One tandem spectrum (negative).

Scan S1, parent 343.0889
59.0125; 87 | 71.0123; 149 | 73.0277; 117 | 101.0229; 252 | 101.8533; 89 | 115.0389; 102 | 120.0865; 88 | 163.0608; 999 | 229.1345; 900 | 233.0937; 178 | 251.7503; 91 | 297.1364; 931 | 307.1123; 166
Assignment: Best ion formula, uncertain: C15H20ClN2O3S-. Another ion of the same compound would help confirm this. Much of the strong signal is not assigned to this ion. Elutes at 9.4 min. CE 30.

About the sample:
Species: Homo sapiens
Acquired on: Agilent 6545 QTOF
Study design: Metabolomic profiling of triple-negative breast cancer MDA-MB-231 cells with or without knockdown of the histone demethylase KDM2B. Control (empty vector) and shKDM2B cells were compared, with four biological replicates each, in positive and negative ionization modes.
Genotype: control (empty vector)
Extract: 80% methanol
Strain: MDA-MB-231
Material: breast cancer cells
Run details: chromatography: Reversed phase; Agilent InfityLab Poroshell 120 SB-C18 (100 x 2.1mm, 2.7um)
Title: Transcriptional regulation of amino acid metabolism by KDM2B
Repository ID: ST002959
